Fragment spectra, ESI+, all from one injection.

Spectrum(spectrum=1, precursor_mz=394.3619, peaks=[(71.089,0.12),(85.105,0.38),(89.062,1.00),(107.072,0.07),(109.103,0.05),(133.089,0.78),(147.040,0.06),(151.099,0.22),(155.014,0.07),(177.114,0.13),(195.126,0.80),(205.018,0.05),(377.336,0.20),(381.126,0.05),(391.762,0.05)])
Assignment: Losses from the precursor: NH3 to 377.336. Low-mass fragments fit 109.103 C8H13+, 89.062 C4H9O2+. Often a marker: 89.062 (polyethylene glycol unit); isomers are possible. No confident formula. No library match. Retention 453 s.

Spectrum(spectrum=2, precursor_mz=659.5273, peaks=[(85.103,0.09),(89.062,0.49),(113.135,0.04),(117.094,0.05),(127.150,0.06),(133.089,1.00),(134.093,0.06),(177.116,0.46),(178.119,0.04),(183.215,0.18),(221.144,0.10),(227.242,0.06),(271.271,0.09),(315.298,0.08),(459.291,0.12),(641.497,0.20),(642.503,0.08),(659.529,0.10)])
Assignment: Tentative composition C39H72NaO6+. This spectrum alone may not be enough to confirm it. Much of the strong signal is not assigned to this ion. Retention 455 s.

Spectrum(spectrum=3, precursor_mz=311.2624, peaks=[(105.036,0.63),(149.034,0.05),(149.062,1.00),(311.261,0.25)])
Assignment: Tentative composition C19H35O3+. This ion alone may not settle the call. Much of the strong signal is not assigned to this ion. Retention 462 s.

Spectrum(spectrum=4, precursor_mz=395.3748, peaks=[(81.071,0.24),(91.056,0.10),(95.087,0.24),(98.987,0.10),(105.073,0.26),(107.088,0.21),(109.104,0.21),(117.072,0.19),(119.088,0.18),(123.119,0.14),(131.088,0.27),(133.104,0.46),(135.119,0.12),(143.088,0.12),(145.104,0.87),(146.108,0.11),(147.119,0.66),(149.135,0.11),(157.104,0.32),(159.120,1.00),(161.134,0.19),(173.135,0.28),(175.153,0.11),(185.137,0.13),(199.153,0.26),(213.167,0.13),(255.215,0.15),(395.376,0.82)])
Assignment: Low-mass fragments fit 135.119 C10H15+, 95.087 C7H11+, 81.071 C6H9+. No confident formula. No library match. Retention 468 s.

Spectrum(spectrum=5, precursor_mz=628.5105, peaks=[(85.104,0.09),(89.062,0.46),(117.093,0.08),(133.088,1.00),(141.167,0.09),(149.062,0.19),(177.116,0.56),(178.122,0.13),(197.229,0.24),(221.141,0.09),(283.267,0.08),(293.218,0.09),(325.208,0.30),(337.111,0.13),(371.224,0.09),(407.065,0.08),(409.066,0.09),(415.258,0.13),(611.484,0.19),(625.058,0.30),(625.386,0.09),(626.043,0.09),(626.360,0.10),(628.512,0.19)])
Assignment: Losses from the precursor: NH3 to 611.484. Low-mass fragments fit 117.093 C6H13O2+. No confident formula. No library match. Retention 472 s.

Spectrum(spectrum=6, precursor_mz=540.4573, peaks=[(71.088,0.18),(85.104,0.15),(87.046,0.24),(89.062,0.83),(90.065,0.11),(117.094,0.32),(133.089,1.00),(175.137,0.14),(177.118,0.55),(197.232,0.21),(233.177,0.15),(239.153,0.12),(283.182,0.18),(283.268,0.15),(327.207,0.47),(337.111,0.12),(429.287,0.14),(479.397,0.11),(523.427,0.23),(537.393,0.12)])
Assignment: Tentative composition C32H62NO5+. A better scan would help confirm this. Much of the strong signal is not assigned to this ion. Retention 473 s.

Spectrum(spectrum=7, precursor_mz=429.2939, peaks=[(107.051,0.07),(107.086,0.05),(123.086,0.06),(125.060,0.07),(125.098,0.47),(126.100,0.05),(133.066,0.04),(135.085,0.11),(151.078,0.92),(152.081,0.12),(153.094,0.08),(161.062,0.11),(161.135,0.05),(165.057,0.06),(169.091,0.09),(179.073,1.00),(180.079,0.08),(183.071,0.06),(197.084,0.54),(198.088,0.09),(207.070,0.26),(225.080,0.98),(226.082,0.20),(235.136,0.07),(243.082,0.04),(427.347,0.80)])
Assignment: Low-mass fragments fit 125.098 C8H13O+, 107.086 C8H11+. No confident formula. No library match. Retention 473 s.

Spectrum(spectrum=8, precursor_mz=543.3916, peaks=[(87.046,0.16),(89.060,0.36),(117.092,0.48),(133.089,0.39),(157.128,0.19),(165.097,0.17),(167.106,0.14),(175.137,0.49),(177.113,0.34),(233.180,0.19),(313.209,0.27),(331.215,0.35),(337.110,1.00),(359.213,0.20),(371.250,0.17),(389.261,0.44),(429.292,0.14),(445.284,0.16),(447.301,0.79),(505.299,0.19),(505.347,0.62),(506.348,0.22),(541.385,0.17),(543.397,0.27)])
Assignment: Low-mass fragments fit 89.060 C4H9O2+, 87.046 C4H7O2+. Often a marker: 89.060 (polyethylene glycol unit); isomers are possible. No confident formula. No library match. Retention 477 s.

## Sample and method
Organism: Homo sapiens
MS platform: maXis
Study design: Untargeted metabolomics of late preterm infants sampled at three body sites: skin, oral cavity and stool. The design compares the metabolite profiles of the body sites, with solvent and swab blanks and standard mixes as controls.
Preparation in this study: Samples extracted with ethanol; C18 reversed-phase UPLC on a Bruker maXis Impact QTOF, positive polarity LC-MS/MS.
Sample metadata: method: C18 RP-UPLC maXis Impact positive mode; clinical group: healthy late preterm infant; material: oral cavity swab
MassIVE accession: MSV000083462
